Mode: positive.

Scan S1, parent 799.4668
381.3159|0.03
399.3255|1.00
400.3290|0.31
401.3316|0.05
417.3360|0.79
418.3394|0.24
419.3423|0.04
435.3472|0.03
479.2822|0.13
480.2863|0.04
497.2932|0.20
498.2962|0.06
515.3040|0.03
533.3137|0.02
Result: Ion formula probably C41H68NO14+. The selected precursor is its M+1 isotope peak. Confidence 0.60. It comes off at 5.3 min.

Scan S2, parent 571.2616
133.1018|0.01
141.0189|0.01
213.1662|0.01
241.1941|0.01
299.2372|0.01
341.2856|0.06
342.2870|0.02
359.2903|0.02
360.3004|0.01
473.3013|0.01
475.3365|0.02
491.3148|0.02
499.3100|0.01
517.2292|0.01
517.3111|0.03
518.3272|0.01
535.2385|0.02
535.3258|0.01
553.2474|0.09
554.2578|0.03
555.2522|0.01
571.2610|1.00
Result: Neutral losses: H2O to 553.2474, 2 H2O to 535.2385. Formula: undetermined. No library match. It comes off at 5.3 min.

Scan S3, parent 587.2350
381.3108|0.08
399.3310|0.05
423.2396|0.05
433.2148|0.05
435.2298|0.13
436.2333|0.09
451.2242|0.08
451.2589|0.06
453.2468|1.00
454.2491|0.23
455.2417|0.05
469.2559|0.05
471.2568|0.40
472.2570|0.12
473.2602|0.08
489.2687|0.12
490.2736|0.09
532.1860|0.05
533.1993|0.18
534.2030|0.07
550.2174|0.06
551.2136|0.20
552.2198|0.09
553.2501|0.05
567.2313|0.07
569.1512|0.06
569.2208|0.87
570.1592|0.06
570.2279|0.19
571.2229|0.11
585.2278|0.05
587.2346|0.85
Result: Neutral losses: H2O to 569.2208, 3 H2O to 533.1993. Candidate ion formulas, none certain: C26H45ClN2NaO5S2+ (score 0.25, explains 86%). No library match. It comes off at 5.4 min.

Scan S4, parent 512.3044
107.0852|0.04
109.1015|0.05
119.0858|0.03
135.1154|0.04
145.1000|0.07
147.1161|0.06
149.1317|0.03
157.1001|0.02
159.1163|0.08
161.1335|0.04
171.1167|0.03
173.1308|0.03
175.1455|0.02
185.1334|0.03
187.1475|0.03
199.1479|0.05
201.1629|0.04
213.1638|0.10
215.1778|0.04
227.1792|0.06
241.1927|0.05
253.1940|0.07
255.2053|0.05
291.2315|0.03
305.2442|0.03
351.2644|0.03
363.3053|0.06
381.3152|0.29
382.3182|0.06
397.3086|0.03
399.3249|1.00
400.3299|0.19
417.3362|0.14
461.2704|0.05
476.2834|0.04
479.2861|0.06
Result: Small ions: 159.1163 C12H15+, 147.1161 C11H15+, 145.1000 C11H13+. Formula: undetermined. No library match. It comes off at 5.4 min.

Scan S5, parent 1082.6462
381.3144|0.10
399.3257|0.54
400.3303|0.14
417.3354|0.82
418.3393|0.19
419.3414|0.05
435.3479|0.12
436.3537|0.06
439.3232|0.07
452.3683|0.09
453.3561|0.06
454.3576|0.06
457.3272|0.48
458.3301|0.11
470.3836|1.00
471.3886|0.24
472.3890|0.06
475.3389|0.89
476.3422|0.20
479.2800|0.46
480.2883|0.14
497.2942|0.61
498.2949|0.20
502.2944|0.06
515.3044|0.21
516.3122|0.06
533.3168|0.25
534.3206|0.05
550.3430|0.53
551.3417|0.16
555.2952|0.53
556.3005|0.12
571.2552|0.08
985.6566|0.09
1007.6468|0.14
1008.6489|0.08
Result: C54H100NO16S2+; most likely C27H48O8S as [2M+NH4]+. No structure assigned. Another ion of the same compound would help confirm this. Confidence 0.88. It comes off at 5.4 min.

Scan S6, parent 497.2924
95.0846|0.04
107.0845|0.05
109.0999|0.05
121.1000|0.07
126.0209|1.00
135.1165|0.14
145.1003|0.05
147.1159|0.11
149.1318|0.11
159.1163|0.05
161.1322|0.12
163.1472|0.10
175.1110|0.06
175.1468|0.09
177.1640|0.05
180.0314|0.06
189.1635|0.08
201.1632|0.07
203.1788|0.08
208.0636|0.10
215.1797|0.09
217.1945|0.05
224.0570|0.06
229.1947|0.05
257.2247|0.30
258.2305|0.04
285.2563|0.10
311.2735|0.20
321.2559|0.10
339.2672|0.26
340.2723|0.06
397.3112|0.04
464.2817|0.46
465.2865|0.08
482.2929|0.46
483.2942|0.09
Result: The ion is C27H45O6S+. A better scan would help confirm this. Much of the strong signal is not assigned to this ion. It comes off at 5.5 min.

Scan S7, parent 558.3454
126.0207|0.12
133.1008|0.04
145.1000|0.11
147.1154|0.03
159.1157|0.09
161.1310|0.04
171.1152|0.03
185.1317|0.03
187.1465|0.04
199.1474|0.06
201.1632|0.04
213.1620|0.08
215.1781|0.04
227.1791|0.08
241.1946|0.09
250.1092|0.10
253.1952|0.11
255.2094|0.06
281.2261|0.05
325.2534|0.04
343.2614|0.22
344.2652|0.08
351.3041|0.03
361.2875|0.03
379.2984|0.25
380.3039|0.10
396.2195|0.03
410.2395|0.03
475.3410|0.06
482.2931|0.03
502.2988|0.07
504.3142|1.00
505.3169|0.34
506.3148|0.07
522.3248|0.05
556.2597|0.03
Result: Fragments: 504.3142 C29H46NO4S+, 379.2984 C27H39O+, 343.2614 C23H35O2+, 250.1092 C10H20NO4S+, 145.1000 C11H13+, 126.0207 C2H8NO3S+. Tentatively CC(CCCC(C)C1CCC2C3C(O)CC4CC(O)CCC4(C)C3CC(O)C12C)C(=O)NCCS(=O)(=O)O or a related isomer (C29H51NO7S, [M+H]+). Confidence 0.50. It comes off at 5.5 min.
Chance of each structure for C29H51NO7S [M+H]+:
- CC(CCCC(C)C1CCC2C3C(O)CC4CC(O)CCC4(C)C3CC(O)C12C)C(=O)NCCS(=O)(=O)O: 0.39
- other: 0.61

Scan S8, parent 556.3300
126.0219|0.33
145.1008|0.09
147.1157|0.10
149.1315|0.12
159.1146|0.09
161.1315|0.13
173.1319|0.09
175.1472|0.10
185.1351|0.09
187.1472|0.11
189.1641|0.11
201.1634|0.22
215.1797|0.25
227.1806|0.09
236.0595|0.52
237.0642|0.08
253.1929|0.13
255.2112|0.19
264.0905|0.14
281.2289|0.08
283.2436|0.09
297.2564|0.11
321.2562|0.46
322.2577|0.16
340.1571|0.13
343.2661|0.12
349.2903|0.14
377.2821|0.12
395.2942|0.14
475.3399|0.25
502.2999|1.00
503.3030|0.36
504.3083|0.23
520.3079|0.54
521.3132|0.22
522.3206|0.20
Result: Neutral losses: 2 H2O to 520.3079. C29H50NO7S+; most likely C29H49NO7S as [M+H]+. No structure assigned. Confidence 0.83. It comes off at 5.6 min.
Chance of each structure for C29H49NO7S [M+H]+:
- CC(C(=O)CCC(C)C1CCC2C3C(O)CC4CC(O)CCC4(C)C3CCC12C)C(=O)NCCS(=O)(=O)O (in silico): 0.23
- other: 0.77

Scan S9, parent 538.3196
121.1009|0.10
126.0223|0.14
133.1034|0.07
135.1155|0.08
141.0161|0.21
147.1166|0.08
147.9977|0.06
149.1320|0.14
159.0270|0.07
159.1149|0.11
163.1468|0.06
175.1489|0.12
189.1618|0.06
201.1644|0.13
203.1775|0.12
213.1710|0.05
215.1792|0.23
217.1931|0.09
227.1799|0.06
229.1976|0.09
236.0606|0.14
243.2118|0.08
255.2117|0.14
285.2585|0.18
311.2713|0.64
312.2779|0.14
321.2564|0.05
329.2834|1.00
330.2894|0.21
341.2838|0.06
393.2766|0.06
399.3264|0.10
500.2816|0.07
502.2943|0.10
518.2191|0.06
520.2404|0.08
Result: Ion formula probably C29H48NO6S+. Confidence 0.80. It comes off at 5.6 min.

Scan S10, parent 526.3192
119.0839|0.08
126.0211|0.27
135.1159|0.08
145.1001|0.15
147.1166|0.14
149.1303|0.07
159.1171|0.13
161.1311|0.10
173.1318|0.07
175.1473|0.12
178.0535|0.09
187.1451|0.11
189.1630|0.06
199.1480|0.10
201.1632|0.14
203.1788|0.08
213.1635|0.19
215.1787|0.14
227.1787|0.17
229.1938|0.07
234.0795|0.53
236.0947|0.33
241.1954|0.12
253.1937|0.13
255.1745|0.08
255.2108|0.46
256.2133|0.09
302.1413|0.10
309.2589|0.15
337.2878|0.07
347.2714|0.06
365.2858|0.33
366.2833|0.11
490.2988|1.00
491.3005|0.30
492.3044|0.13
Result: Fragments: 365.2858 C23H41OS+, 236.0947 C9H18NO4S+, 234.0795 C9H16NO4S+. The ion is C28H48NO6S+. Confidence 0.99. It comes off at 5.6 min.

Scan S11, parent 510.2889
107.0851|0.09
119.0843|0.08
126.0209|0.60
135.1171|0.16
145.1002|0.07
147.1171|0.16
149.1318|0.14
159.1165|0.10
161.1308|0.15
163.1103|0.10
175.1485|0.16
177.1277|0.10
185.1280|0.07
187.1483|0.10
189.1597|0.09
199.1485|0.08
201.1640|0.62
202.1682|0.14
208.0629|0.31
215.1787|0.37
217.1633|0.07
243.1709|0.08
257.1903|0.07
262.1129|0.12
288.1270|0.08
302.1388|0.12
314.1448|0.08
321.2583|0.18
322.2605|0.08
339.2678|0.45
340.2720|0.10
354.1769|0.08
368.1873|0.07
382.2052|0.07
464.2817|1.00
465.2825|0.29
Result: Neutral losses: CH2O2 to 464.2817. Assigned ions: 464.2817 C26H42NO4S+, 339.2678 C24H35O+, 321.2583 C21H37S+, 215.1787 C16H23+, 208.0629 C7H14NO4S+, 126.0209 C2H8NO3S+. Ion formula probably C27H44NO6S+. Confidence 0.58. It comes off at 5.8 min.
Chance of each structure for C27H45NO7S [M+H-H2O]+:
- CC(CCC(=O)NCCS(=O)(=O)O)C1CCC2C3C(O)CC4CC(OC=O)CCC4(C)C3CCC12C (in silico): 0.14
- other: 0.86

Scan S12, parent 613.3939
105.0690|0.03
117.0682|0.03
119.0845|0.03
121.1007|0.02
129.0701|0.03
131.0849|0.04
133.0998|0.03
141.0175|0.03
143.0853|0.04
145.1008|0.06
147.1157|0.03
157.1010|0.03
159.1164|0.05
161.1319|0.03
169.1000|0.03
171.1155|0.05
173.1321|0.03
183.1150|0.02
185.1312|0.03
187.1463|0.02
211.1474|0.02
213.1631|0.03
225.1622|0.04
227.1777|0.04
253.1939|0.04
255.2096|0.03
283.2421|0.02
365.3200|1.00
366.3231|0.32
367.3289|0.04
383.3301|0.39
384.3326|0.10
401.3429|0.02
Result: C33H57O10+; most likely C33H56O10 as [M+H]+. No structure assigned. Much of the strong signal is not assigned to this ion. It comes off at 5.8 min.

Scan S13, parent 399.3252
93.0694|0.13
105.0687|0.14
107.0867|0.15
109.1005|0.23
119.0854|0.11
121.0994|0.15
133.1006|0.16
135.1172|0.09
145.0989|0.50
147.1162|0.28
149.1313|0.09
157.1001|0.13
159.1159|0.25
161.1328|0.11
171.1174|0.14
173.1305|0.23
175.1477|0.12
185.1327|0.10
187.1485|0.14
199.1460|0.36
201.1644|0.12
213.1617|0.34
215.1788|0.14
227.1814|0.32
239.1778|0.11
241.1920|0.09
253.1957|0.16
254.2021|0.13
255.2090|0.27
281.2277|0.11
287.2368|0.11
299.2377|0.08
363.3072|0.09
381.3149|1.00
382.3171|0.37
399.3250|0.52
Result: Small ions: 159.1159 C12H15+, 147.1162 C11H15+, 109.1005 C8H13+. Formula: undetermined. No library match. It comes off at 5.8 min.

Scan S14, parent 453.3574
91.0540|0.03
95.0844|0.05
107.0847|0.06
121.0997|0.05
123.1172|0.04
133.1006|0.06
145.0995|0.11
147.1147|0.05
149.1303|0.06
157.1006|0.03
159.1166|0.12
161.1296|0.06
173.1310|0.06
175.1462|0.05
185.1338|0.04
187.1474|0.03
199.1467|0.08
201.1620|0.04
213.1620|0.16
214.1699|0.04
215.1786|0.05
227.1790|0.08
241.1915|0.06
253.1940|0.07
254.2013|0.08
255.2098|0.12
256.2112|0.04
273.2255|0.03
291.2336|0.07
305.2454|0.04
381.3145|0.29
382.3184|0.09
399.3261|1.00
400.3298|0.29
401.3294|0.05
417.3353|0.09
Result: Fragment formulas: 417.3353 C27H45O3+, 381.3145 C27H41O+, 213.1620 C16H21+, 159.1166 C12H15+. The ion is C27H49O5+. It comes off at 5.8 min.

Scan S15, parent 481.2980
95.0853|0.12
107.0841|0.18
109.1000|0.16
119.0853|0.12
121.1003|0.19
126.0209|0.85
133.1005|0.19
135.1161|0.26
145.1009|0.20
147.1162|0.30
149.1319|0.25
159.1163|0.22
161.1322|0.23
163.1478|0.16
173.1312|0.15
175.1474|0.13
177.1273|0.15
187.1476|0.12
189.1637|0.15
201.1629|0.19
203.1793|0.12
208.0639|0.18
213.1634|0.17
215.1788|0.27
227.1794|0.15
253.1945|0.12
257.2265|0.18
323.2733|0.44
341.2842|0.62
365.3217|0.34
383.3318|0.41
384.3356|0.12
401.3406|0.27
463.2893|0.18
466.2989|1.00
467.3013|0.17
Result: Neutral losses: SO3 to 401.3406. C27H45O5S+; most likely C27H48O7S as [M+H-2H2O]+. No structure assigned. A better scan would help confirm this. Confidence 0.76. It comes off at 5.9 min.

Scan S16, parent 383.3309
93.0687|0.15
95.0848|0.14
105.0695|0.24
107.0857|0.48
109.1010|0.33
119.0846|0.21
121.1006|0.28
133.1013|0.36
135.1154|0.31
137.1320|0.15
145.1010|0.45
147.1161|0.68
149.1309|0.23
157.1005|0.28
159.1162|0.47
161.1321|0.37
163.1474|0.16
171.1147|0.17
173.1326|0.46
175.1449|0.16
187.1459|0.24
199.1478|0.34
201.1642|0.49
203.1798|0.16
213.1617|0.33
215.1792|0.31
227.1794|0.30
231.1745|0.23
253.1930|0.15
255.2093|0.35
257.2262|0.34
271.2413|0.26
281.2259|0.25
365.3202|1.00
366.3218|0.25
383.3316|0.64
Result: Small ions: 159.1162 C12H15+, 147.1161 C11H15+, 107.0857 C8H11+. Formula: undetermined. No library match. It comes off at 5.9 min.

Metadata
Source given for the study: food metagenome
MS platform: maXis
Study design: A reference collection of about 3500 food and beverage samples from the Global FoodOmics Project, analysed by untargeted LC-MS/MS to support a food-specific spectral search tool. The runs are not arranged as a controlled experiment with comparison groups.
This injection: method: C18 RP-UHPLC, Bruker maXis Impact Q-TOF, positive mode LC-MS/MS; extract: ethanol; material: food and beverage
Study: Global Foodomics dataset 3500
Keywords: food
